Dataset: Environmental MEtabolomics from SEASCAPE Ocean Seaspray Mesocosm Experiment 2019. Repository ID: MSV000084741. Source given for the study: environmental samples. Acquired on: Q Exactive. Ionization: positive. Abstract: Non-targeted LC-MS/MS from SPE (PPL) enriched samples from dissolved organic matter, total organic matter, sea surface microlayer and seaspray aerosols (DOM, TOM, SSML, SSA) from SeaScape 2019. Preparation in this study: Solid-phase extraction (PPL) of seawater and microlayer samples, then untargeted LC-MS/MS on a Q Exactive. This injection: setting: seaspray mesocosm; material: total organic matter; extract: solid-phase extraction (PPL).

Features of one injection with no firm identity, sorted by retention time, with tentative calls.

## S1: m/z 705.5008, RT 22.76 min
71.0855; 1162 <C5H11+>
85.1012; 442 <C6H13+>
115.0868; 527
327.0782; 9999 <C18H16O4P+>
453.2191; 4343 <C27H34O4P+>
579.3810; 770
Ion formula probably C45H70O4P+. Likely class: Organic phosphoric acids and derivatives.
Chance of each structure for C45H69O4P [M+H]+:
- tris(2-nonylphenyl) phosphate, CCCCCCCCCc1ccccc1OP(=O)(Oc1ccccc1CCCCCCCCC)Oc1ccccc1CCCCCCCCC (9%)
- tris[2-(7-methyloctyl)phenyl] phosphate, CC(C)CCCCCCc1ccccc1OP(=O)(Oc1ccccc1CCCCCCC(C)C)Oc1ccccc1CCCCCCC(C)C (7%)
- tris(4-nonylphenyl) phosphate, CCCCCCCCCc1ccc(OP(=O)(Oc2ccc(CCCCCCCCC)cc2)Oc2ccc(CCCCCCCCC)cc2)cc1 (7%)
- CCCCCCC(C)(C)c1ccc(OP(=O)(Oc2ccc(C(C)(C)CCCCCC)cc2)Oc2ccc(C(C)(C)CCCCCC)cc2)cc1 (in silico) (4%)
- something else (73%)

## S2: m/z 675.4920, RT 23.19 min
128.0319; 3305 <C3H7NNaO3+>
348.2513; 3335 <C19H35NNaO3+>
349.2549; 716
373.2833; 549 <C21H38N2NaO2+>
417.2726; 1694 <C22H38N2NaO4+>
418.2755; 408
435.2834; 9999 <C22H40N2NaO5+>
436.2864; 2281
542.4562; 367
588.4600; 4196 <C34H63NNaO5+ (loss of C3H5NO2)>
589.4641; 1548
657.4821; 404 <C37H66N2NaO6+ (loss of H2O)>
675.4921; 2817 <C37H68N2NaO7+ (precursor)>
Tentatively CC(C)CCCCCCCC=CCCC(=O)OC(CCCCCCCCCCCC(C)C)CC(=O)NCC(=O)NC(CO)C(=O)O or a related isomer (C37H68N2O7, [M+Na]+). Likely class: Carboxylic acids and derivatives.
Chance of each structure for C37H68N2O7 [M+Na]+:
- CC(C)CCCCCCCC=CCCC(=O)OC(CCCCCCCCCCCC(C)C)CC(=O)NCC(=O)NC(CO)C(=O)O (41%)
- CCCCCC=CCCCCCCCC(=O)OC(CCCCCCCC)CCCCCCCC(=O)NCC(=O)NC(CO)C(=O)O (10%)
- CCCCCC=CCCCCCCCC(=O)OC(CCCCCCC)CCCCCCCCC(=O)NCC(=O)NC(CO)C(=O)O (in silico) (4%)
- something else (45%)

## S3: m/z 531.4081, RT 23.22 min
57.0697; 775 <C4H9+>
71.0854; 1367 <C5H11+>
73.0283; 1356 <C3H5O2+>
77.0054; 671 <C2H5OS+>
85.1010; 1211 <C6H13+>
97.1011; 318
105.0004; 9999 <C3H5O2S+>
123.0111; 578 <C3H7O3S+>
[M+H]+ of C30H58O5S; probably CCCCCCCCCCCCOC(=O)CCSCCC(=O)OCCCCCCC(O)CCCCC or a near isomer. Likely class: Carboxylic acids and derivatives.
Chance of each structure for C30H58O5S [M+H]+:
- Didodecyl 3,3'-sulphinylbispropionate, CCCCCCCCCCCCOC(=O)CC[S+]([O-])CCC(=O)OCCCCCCCCCCCC (30%)
- CCCCCCCCCCCCOC(=O)CCSCCC(=O)OCCCCCCC(O)CCCCC (5%)
- CCCCCCCCCCCCOC(=O)CCSCC(O)C(=O)OCCCCCCCCCCCC (4%)
- CC(C)CCCCCCCCCOC(=O)CC[S+]([O-])CCC(=O)OCCCCCCCCCC(C)C (in silico) (3%)
- CCCCCCCCCCCCOC(=O)CCSCCC(=O)OCCCCCCCCCCCCO (in silico) (3%)
- something else (55%)

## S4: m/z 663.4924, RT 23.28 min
128.0320; 2651 <C3H7NNaO3+>
334.2355; 2383 <C18H33NNaO3+>
359.2709; 307
383.1473; 345
403.2574; 1726 <C21H36N2NaO4+>
417.2827; 312
421.2679; 9999 <C21H38N2NaO5+>
422.2711; 801
435.2832; 4204 <C22H40N2NaO5+>
439.2032; 743
449.2990; 1116 <C23H42N2NaO5+>
495.2646; 1017
530.4729; 351
576.3887; 458
576.4810; 4162
577.4828; 438
645.5117; 556
Tentatively Topostin D (D640), CCCCCCCCCCCCCC(CC(=O)NCC(=O)NC(CO)C(=O)O)OC(=O)CCCCCCCCCCCC(C)C or a related isomer (C36H68N2O7, [M+Na]+). Likely class: Carboxylic acids and derivatives.
Chance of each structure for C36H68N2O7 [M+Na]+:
- CC(C)CCCCCCCCCCCC(=O)OC(CCCCCCCCCCC(C)C)CC(=O)NCC(=O)NC(CO)C(=O)O (24%)
- Topostin D (D640), CCCCCCCCCCCCCC(CC(=O)NCC(=O)NC(CO)C(=O)O)OC(=O)CCCCCCCCCCCC(C)C (4%)
- NAGlySer 15:0/16:0, CCCCCCCCCCCCCCC(=O)OC(CCCCCCCC)CCCCCCC(=O)NCC(=O)NC(CO)C(=O)O (3%)
- something else (69%)

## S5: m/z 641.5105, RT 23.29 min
106.0500; 571 <C3H8NO3+>
116.0340; 1206 <C4H6NO3+>
135.1168; 322
145.0609; 9999 <C5H9N2O3+>
159.0769; 1827 <C6H11N2O3+>
187.0722; 386
237.2212; 384
266.2496; 495
298.2406; 532
312.2534; 1163 <C18H34NO3+>
363.2682; 336
381.2760; 1426
395.2978; 361
399.2882; 703
C36H69N2O7+; most likely C36H68N2O7 as [M+H]+. No structure assigned. Likely class: Carboxylic acids and derivatives.
Chance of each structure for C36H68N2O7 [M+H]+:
- NAGlySer 15:0/16:0, CCCCCCCCCCCCCCC(=O)OC(CCCCCCCC)CCCCCCC(=O)NCC(=O)NC(CO)C(=O)O (16%)
- CC(C)CCCCCCCCCCCC(=O)OC(CCCCCCCCCCC(C)C)CC(=O)NCC(=O)NC(CO)C(=O)O (15%)
- Topostin D (D640), CCCCCCCCCCCCCC(CC(=O)NCC(=O)NC(CO)C(=O)O)OC(=O)CCCCCCCCCCCC(C)C (9%)
- something else (60%)

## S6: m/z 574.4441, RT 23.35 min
78.9699; 332
90.8633; 431
108.8621; 334
124.0064; 659
165.8389; 382
197.9262; 408
199.9677; 357
215.8319; 349
317.7419; 405
334.2374; 9999 <C20H32NO3+>
352.2525; 732
360.3231; 342
413.3318; 350
438.1144; 421
517.4366; 710
540.1362; 506
Ion formula probably C33H61NNaO5+. This scan alone may not settle the call.
Chance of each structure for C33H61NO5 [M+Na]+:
- CC(C)CCCCCCCC=CCCC(=O)OC(CCCCCCCCCCC(C)C)CC(=O)NCC(=O)O (29%)
- something else (71%)

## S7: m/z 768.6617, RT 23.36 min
83.0850; 488 <C6H11+>
97.1005; 573 <C7H13+>
104.1062; 1099 <C5H14NO+>
111.1158; 340
126.0548; 3132 <C6H8NO2+>
160.1738; 470
238.8255; 320
273.2543; 311
283.9453; 318
348.3263; 953 <C23H42NO+>
358.3142; 607
376.3210; 9999 <C24H42NO2+>
394.2318; 310
533.6518; 315
540.5036; 333
758.6934; 319
Ion formula probably C48H86N3O4+.

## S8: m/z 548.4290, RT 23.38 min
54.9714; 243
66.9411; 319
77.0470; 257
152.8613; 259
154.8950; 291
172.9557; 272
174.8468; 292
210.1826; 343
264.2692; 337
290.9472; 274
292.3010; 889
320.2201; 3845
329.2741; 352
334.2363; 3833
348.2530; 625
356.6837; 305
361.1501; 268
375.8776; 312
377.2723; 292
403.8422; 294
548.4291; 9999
Ion formula probably C31H59NNaO5+. This scan alone may not settle the call.
